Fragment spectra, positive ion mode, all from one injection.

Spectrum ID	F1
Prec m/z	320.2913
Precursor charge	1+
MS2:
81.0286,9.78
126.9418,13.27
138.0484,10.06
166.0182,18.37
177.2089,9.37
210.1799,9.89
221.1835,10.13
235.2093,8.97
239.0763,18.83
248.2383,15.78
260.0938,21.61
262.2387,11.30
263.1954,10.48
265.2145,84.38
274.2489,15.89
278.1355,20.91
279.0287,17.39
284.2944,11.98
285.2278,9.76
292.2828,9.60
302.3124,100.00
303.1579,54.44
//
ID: Tentative composition C19H39NNaO+. Another ion of the same compound would help confirm this. It comes off at 31.9 min.

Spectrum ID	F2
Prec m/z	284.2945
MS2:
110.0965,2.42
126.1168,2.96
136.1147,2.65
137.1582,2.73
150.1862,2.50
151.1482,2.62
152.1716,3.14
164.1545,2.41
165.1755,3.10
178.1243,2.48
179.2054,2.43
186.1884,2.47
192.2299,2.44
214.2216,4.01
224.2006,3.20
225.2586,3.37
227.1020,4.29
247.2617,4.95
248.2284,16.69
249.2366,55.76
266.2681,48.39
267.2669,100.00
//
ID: Tentative composition C18H38NO+. This scan alone may not settle the call. Some main peaks are unassigned, so the spectrum may be mixed. It comes off at 32.5 min.

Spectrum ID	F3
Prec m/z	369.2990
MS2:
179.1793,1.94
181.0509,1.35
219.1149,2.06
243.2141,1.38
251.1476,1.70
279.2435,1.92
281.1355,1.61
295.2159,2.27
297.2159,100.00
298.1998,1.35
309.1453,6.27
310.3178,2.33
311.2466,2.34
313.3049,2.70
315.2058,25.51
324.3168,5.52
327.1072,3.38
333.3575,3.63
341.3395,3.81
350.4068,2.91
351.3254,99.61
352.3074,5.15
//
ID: Tentative composition C22H41O4+. This scan alone may not settle the call. Some main peaks are unassigned, so the spectrum may be mixed. It comes off at 31.8 min.

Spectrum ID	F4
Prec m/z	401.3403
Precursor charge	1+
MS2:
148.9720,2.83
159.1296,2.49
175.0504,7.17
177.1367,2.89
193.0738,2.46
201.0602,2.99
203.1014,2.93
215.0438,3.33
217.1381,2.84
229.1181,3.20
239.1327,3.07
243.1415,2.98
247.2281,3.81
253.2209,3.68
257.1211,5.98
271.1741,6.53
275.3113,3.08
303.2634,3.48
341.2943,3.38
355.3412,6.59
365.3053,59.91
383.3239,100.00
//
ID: Tentative composition C27H45O2+. This scan alone may not settle the call. It comes off at 31.4 min.

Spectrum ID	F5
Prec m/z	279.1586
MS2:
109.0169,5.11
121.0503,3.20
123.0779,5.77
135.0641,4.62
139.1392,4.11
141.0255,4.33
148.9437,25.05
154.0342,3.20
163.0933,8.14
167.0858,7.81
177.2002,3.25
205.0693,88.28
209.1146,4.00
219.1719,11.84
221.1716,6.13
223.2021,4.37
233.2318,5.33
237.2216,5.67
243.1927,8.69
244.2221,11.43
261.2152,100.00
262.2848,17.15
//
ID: Composition C16H23O4+; not identified further. This scan alone may not settle the call. Some main peaks are unassigned, so the spectrum may be mixed. It comes off at 31.6 min.

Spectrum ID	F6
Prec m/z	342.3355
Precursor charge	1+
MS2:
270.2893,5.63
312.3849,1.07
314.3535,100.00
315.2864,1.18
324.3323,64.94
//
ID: Tentative composition C21H44NO2+. Some main peaks are unassigned, so the spectrum may be mixed. It comes off at 32.3 min.

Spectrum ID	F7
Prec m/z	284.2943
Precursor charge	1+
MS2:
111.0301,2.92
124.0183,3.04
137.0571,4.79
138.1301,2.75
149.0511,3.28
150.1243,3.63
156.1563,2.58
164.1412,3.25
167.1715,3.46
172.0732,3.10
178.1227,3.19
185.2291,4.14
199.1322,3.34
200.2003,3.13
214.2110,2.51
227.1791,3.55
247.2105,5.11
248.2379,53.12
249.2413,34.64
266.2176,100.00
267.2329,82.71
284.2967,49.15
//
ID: Tentative composition C18H38NO+. This scan alone may not settle the call. Some main peaks are unassigned, so the spectrum may be mixed. It comes off at 31.3 min.

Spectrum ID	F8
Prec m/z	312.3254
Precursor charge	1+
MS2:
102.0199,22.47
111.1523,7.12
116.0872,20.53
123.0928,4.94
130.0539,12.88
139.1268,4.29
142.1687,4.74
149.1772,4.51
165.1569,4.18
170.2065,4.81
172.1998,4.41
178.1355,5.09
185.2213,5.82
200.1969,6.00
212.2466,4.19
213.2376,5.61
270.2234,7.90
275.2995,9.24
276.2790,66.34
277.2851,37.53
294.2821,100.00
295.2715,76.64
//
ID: Tentative composition C20H42NO+. This scan alone may not settle the call. It comes off at 31.5 min.

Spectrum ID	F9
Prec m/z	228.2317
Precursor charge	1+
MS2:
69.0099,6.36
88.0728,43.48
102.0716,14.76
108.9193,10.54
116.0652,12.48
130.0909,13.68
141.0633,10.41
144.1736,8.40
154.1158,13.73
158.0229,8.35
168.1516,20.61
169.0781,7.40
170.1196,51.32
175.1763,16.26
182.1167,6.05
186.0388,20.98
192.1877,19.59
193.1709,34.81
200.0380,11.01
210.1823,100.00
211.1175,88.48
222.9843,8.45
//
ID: Tentative composition C14H30NO+. Some main peaks are unassigned, so the spectrum may be mixed. It comes off at 31.3 min.

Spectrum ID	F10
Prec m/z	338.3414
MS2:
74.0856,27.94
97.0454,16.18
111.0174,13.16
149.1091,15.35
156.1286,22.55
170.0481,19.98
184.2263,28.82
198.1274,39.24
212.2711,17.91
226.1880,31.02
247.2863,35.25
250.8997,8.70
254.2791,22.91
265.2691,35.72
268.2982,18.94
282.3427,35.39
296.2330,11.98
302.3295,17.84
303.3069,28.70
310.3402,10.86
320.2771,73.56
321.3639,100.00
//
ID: Tentative composition C22H44NO+. This scan alone may not settle the call. It comes off at 32.2 min.

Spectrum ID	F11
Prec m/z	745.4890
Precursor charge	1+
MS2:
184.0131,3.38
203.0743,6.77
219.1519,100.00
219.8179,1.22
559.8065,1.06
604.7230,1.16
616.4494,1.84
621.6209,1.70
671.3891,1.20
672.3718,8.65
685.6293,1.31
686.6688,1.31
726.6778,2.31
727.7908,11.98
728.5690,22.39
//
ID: Tentative composition C44H65N4O6+. Another ion of the same compound would help confirm this. Some main peaks are unassigned, so the spectrum may be mixed. It comes off at 32.3 min.

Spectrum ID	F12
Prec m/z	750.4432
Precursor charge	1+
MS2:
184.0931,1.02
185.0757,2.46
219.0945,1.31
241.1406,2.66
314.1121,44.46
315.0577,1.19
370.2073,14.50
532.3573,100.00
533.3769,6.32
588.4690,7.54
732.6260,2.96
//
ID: Ion C44H61N3NaO6+, likely [M+Na]+ of C44H61N3O6; structure open. This scan alone may not settle the call. (p = 0.80). It comes off at 32.3 min.
Chance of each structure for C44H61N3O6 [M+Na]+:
  CC(C)(C)c1cc(Cn2c(=O)n(Cc3cc(C(C)(C)C)c(O)c(C(C)(C)C)c3)c(=O)n(Cc3cc(C(C)(C)C)c(O)c(C(C)(C)C)c3)c2=O)ccc1O (17%)
  none of these (83%)
Peak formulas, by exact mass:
  314.1121 C14H17N3NaO4+

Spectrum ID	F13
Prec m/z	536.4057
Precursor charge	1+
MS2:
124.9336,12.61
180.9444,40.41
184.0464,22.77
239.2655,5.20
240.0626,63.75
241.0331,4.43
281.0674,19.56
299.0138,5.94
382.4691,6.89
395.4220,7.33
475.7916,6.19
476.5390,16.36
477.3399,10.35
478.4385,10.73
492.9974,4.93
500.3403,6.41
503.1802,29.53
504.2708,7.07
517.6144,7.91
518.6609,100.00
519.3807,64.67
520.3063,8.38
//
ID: Composition C28H59NO6P+; not identified further. This scan alone may not settle the call. It comes off at 31.9 min.

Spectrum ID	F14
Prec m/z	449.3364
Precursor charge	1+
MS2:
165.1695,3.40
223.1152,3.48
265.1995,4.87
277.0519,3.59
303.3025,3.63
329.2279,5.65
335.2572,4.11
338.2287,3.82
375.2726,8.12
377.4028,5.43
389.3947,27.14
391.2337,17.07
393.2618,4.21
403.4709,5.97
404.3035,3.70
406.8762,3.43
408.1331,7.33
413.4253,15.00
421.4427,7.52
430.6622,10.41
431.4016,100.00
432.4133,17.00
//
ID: Tentative composition C26H45N2O4+. This scan alone may not settle the call. Some main peaks are unassigned, so the spectrum may be mixed. It comes off at 32.5 min.

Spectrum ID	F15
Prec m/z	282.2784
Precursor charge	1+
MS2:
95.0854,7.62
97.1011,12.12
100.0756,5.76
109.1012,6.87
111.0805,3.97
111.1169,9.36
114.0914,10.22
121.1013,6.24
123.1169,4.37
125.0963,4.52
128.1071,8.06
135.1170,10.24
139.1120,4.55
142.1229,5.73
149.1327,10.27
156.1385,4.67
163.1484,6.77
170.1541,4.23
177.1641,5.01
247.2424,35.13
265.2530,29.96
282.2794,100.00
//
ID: Tentatively the lipid FA 18:1 amide (C18H35NO, [M+H]+). (p = 0.61). It comes off at 32.3 min.
Peak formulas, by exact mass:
  95.0854 C7H11+
  97.1011 C7H13+
  100.0756 C5H10NO+
  109.1012 C8H13+
  111.0805 C7H11O+
  111.1169 C8H15+
  114.0914 C6H12NO+
  121.1013 C9H13+
  123.1169 C9H15+
  125.0963 C8H13O+
  128.1071 C7H14NO+
  135.1170 C10H15+
  139.1120 C9H15O+
  142.1229 C8H16NO+
  149.1327 C11H17+
  156.1385 C9H18NO+
  170.1541 C10H20NO+
  247.2424 C18H31+
  265.2530 C18H33O+
  282.2794 precursor

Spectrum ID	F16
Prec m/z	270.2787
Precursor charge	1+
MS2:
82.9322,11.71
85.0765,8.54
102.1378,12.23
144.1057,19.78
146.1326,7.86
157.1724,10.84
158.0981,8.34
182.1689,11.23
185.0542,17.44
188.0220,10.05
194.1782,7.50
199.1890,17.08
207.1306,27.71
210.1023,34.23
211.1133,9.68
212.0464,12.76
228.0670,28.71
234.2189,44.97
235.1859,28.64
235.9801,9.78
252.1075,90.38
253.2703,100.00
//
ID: Tentative composition C17H36NO+. This scan alone may not settle the call. Some main peaks are unassigned, so the spectrum may be mixed. It comes off at 31.6 min.

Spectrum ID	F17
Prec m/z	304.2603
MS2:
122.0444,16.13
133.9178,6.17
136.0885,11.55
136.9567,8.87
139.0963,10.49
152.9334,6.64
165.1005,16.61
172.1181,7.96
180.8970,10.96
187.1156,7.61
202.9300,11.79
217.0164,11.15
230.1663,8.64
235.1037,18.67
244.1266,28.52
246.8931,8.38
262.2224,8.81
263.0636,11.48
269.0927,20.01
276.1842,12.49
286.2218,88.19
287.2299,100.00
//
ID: Composition C18H35NNaO+; not identified further. Another ion of the same compound would help confirm this. It comes off at 31.4 min.

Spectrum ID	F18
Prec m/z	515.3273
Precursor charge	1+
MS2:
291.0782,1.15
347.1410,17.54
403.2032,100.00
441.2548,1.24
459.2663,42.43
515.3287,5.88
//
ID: Ion C31H48O4P+, likely [M+H]+ of C31H47O4P; structure open. (p = 0.85). It comes off at 31.7 min.
Peak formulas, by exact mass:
  347.1410 C19H24O4P+
  403.2032 C23H32O4P+
  459.2663 C27H40O4P+
  515.3287 precursor

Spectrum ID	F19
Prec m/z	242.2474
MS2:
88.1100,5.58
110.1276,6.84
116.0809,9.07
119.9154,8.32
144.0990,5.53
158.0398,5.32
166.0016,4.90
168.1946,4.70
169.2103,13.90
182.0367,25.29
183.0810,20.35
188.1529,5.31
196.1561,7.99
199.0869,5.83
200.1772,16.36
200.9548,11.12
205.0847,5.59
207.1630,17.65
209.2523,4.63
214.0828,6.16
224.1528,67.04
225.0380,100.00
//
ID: Tentative composition C15H32NO+. This scan alone may not settle the call. Some main peaks are unassigned, so the spectrum may be mixed. It comes off at 31.4 min.

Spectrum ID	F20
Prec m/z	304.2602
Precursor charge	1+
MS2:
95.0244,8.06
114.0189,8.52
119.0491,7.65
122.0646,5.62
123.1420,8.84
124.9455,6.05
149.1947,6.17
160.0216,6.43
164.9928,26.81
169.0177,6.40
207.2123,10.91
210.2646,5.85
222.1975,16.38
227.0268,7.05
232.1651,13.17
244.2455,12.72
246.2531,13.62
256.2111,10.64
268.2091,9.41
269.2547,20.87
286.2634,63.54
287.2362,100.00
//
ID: Tentative composition C18H35NNaO+. Another ion of the same compound would help confirm this. It comes off at 32.4 min.

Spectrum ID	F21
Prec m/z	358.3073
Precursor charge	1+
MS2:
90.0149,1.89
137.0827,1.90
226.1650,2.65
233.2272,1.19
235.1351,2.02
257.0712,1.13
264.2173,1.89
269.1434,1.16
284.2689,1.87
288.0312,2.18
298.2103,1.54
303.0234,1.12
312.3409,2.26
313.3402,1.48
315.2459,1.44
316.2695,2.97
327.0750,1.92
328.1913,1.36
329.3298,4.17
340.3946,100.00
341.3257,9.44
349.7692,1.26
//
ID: Composition C22H41NNaO+; not identified further. Another ion of the same compound would help confirm this. It comes off at 32.1 min.

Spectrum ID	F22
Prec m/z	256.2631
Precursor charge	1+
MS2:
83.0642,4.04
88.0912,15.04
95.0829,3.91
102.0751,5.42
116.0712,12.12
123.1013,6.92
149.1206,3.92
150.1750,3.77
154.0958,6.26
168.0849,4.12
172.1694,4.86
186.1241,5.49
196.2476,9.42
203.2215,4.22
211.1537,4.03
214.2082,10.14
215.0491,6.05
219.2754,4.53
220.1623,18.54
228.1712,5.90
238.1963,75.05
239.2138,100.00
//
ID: Tentative composition C16H34NO+. This scan alone may not settle the call. Some main peaks are unassigned, so the spectrum may be mixed. It comes off at 32.1 min.

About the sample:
Organism: Homo sapiens
Mass spectrometer: LTQ Orbitrap Velos
Preparation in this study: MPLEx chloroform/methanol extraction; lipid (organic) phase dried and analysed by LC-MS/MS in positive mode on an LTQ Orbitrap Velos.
Sample: method: lipidomics, positive mode; treatment: icMERS-CoV infection; material: Calu-3 2B4 cells; time: 12 hours
Data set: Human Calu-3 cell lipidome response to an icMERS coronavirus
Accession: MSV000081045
